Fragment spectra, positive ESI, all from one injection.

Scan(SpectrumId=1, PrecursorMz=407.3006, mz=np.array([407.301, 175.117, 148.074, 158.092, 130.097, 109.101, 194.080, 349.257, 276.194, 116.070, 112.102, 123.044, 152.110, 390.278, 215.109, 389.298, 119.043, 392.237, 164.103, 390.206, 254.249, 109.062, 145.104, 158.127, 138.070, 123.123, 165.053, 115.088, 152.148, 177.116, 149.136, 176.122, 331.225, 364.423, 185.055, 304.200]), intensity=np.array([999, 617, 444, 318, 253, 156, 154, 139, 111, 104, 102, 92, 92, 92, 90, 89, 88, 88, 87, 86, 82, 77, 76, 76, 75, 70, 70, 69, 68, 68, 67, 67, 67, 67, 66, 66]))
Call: Small ions: 158.127 C7H16N3O+, 130.097 C5H12N3O+, 116.070 C5H10NO2+. Formula: undetermined. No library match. Eluted at 307 s.

Scan(SpectrumId=2, PrecursorMz=258.2419, mz=np.array([184.205, 198.222, 185.210, 199.223]), intensity=np.array([999, 214, 202, 65]), assignment=["C12H26N+", "C13H28N+", "", ""])
Call: C15H32NO2+; most likely C15H31NO2 as [M+H]+. No structure assigned. Estimated probability 0.84. Eluted at 308 s.

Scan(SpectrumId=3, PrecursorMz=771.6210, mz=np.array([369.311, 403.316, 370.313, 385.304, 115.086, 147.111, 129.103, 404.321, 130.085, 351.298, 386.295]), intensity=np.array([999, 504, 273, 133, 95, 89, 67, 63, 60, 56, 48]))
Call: Small ions: 129.103 C6H13N2O+, 115.086 C5H11N2O+. Formula: undetermined. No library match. Eluted at 310 s.

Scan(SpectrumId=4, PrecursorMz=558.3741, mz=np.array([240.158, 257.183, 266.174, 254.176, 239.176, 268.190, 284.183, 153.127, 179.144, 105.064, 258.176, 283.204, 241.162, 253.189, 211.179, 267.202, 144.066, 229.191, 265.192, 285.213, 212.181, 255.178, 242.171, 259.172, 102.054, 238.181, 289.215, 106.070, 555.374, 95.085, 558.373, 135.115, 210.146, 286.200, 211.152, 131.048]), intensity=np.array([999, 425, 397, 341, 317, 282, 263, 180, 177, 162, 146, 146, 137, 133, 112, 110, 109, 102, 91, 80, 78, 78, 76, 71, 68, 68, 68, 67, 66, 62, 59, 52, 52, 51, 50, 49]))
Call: Small ions: 102.054 C4H8NO2+, 95.085 C7H11+. Formula: undetermined. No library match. Eluted at 310 s.

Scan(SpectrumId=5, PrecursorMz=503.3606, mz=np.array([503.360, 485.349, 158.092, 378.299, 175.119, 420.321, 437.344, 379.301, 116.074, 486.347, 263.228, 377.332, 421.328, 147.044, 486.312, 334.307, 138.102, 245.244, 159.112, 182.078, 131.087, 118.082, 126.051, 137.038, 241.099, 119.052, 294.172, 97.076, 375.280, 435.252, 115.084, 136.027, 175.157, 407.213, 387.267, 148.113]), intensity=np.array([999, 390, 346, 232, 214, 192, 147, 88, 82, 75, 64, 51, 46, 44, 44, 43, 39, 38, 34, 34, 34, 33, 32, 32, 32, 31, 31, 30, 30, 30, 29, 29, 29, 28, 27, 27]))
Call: Mass differences fit H2O to 485.349. Small ions: 131.087 C10H11+, 97.076 C5H9N2+. Formula: undetermined. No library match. Eluted at 312 s.

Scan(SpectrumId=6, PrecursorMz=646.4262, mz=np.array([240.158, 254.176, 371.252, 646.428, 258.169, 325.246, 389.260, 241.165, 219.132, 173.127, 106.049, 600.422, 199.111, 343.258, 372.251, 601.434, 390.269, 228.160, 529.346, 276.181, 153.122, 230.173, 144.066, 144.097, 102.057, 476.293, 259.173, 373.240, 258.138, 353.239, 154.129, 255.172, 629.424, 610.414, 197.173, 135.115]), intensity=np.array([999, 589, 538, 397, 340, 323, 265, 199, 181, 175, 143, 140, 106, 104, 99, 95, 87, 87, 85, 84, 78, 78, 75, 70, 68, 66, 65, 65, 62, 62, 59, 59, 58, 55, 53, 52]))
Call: Mass differences fit CH2O2 to 600.422. Small ions: 144.066 C6H10NO3+, 106.049 C3H8NO3+. Formula: undetermined. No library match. Eluted at 316 s.

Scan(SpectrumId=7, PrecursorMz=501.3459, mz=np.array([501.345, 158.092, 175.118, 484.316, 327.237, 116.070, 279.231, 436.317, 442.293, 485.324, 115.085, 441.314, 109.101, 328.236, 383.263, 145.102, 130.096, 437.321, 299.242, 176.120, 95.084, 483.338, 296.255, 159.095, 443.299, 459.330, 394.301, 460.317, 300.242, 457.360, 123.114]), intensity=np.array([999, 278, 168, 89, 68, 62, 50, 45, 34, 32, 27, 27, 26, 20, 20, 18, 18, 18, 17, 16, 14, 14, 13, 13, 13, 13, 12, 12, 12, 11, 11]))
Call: Small ions: 145.102 C11H13+, 116.070 C5H10NO2+, 109.101 C8H13+. Formula candidates: C28H45N4O4+, score 0.25. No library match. Eluted at 325 s.

Scan(SpectrumId=8, PrecursorMz=465.3437, mz=np.array([229.129, 465.344, 166.098, 114.065, 352.284, 116.071, 168.112, 230.127, 184.108, 212.104, 211.114, 447.331]), intensity=np.array([999, 837, 608, 273, 186, 130, 106, 86, 73, 62, 60, 49]), assignment=["C9H17N4O3+", "C25H45N4O4+ (precursor)", "C8H12N3O+", "C4H8N3O+", "C21H38NO3+", "C5H10NO2+", "C8H14N3O+", "C13H16N3O+", "C8H14N3O2+", "", "", "C25H43N4O3+"])
Call: Tentative composition C25H45N4O4+. Estimated probability 0.58. Eluted at 329 s.

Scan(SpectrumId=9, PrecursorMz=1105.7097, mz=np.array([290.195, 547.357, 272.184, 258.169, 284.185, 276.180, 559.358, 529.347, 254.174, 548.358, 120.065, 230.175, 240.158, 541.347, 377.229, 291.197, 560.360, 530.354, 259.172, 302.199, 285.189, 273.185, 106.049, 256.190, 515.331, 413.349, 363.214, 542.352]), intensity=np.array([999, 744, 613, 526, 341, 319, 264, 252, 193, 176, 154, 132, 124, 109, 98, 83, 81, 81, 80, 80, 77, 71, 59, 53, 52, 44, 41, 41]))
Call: Small ions: 120.065 C4H10NO3+, 106.049 C3H8NO3+. Formula: undetermined. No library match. Eluted at 341 s.

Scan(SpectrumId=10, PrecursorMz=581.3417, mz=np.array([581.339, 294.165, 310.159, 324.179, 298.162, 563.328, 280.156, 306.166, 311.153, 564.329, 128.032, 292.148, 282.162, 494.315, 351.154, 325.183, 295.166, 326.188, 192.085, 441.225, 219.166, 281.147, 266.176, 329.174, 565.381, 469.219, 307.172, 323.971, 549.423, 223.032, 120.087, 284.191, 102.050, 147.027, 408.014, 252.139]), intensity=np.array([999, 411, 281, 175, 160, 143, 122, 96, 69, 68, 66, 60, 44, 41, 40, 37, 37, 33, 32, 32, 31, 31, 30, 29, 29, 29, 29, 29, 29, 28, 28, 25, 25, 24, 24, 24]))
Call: Mass differences fit H2O to 563.328. Formula candidates: C30H49N2O9+, score 0.56. Under C30H49N2O9+: main product ions: 563.328 C30H47N2O8+, 469.219 C22H33N2O9+, 441.225 C21H33N2O8+, 351.154 C17H23N2O6+, 329.174 C20H25O4+, 324.179 C17H26NO5+, 311.153 C22H19N2+, 310.159 C23H20N+, 281.147 C14H21N2O4+, 280.156 C15H22NO4+, 266.176 C15H24NO3+, 252.139 C17H18NO+, 192.085 C7H14NO5+, 147.027 C5H7O5+. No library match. Eluted at 344 s.

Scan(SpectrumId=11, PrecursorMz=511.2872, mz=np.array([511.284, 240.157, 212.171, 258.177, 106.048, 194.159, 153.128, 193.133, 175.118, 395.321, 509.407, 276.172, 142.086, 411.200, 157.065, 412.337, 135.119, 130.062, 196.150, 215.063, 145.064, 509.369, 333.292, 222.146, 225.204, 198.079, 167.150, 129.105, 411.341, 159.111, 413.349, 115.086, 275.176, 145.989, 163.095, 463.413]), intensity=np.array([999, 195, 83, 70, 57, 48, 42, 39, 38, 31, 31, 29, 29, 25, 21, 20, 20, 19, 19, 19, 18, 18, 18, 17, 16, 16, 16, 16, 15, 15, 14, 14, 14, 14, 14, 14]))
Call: Small ions: 153.128 C10H17O+, 115.086 C5H11N2O+. Formula: undetermined. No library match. Eluted at 347 s.

Scan(SpectrumId=12, PrecursorMz=397.3408, mz=np.array([130.086, 115.084, 380.313, 175.118, 116.071, 129.102, 147.110, 158.093, 123.115, 133.092, 379.330, 112.081, 382.299, 166.155, 284.187, 338.273, 107.095, 334.308, 95.060, 282.280, 340.305, 159.099, 361.321, 381.330, 102.088, 285.186, 96.078, 131.081, 306.278, 109.074, 333.328, 173.092, 111.120, 136.117, 181.998, 217.103]), intensity=np.array([999, 723, 679, 480, 417, 390, 357, 355, 256, 234, 234, 226, 194, 167, 162, 159, 155, 151, 149, 146, 133, 125, 122, 122, 116, 111, 104, 104, 104, 103, 103, 100, 99, 97, 96, 93]), assignment=["C6H12NO2+", "", "C23H42NO3+", "", "C5H10NO2+", "C6H13N2O+", "", "", "C9H15+", "", "C23H43N2O2+", "", "", "", "", "", "", "C22H40NO+", "C5H7N2+", "C18H36NO+", "", "", "C23H41N2O+", "", "", "", "", "C5H11N2O2+", "C20H36NO+", "", "C22H41N2+", "C7H13N2O3+", "", "", "", ""])
Call: Tentative composition C23H45N2O3+. Estimated probability 0.57. Eluted at 348 s.

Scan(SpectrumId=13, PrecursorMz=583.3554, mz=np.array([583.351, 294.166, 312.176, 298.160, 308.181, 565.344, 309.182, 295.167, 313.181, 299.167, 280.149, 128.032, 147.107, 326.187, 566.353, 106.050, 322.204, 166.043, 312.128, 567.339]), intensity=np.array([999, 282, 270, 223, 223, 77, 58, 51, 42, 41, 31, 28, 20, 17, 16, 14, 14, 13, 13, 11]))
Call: Mass differences fit H2O to 565.344. Formula candidates: C34H51N2O4S+, score 0.54. Under C34H51N2O4S+: fragment formulas: 565.344 C34H49N2O3S+, 322.204 C15H32NO4S+, 312.128 C15H22NO4S+, 299.167 C16H27O3S+, 106.050 C3H8NO3+. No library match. Eluted at 356 s.

Scan(SpectrumId=14, PrecursorMz=468.3424, mz=np.array([238.216, 153.125, 327.262, 158.116, 256.228, 271.201, 154.160, 440.349, 225.190, 266.213, 325.271, 170.154, 328.273, 441.346, 226.196, 253.192, 284.218, 154.135, 239.218, 112.112, 326.288, 155.155, 175.118, 135.119, 203.137, 294.280, 257.220, 410.330, 238.261, 373.158, 233.145, 98.062, 157.127, 157.158, 107.097, 130.087]), intensity=np.array([999, 662, 525, 481, 360, 296, 263, 237, 215, 200, 158, 156, 130, 123, 99, 93, 90, 87, 81, 81, 78, 69, 63, 62, 62, 58, 57, 57, 55, 52, 48, 46, 45, 44, 43, 41]), assignment=["C15H28NO+", "", "C18H35N2O3+", "C8H16NO2+", "C15H30NO2+", "C14H27N2O3+", "C10H20N+", "C24H46N3O4+", "", "C16H28NO2+", "C20H37O3+", "C10H20NO+", "", "", "", "C14H25N2O2+", "", "C8H16N3+", "", "C7H14N+", "", "C9H19N2+", "", "", "", "C19H36NO+", "C14H29N2O2+", "", "", "", "", "", "", "C10H21O+", "", "C6H12NO2+"])
Call: Tentatively Xefoampeptide D, CCCCCC1CC(=O)NC(CC(C)C)C(=O)NC(CC(C)C)C(=O)NC(C(C)C)C(=O)O1 or a related isomer (C25H45N3O5, [M+H]+). Class: Peptidomimetics. Estimated probability 0.50. Eluted at 358 s.
Possible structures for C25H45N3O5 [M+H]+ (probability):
Xefoampeptide D, CCCCC1CC(=O)NC(CC(C)C)C(=O)NC(CC(C)C)C(=O)NC(C(C)(C)C)C(=O)O1, p=0.13
CCCCCCCC1CC(=O)NC(CC(C)C)C(=O)NC(CC(C)C)C(=O)NC(C)C(=O)O1 (in silico), p=0.09
other, p=0.78

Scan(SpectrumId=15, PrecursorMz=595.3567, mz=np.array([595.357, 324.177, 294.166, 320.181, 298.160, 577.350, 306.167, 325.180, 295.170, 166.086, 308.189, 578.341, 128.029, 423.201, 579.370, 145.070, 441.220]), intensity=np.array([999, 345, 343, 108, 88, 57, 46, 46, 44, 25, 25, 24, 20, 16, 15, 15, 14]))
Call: Formula candidates: C29H52N2NaO9+, score 0.13. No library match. Eluted at 358 s.

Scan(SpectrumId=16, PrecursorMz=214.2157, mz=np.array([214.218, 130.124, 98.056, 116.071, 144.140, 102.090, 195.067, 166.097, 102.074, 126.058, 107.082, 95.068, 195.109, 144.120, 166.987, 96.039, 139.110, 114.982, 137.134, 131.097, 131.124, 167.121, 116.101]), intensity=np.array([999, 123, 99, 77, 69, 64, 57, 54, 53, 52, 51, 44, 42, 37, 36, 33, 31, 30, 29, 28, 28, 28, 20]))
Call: Small ions: 130.124 C7H16NO+. Formula: undetermined. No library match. Eluted at 369 s.

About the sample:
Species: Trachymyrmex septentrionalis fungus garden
Mass spectrometer: maXis
Latitude and longitude as deposited: 34.92 N, 79.35 W
Material: fungus garden
Method: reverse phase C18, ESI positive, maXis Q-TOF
Extract: dichloromethane-methanol 2:1
Dataset: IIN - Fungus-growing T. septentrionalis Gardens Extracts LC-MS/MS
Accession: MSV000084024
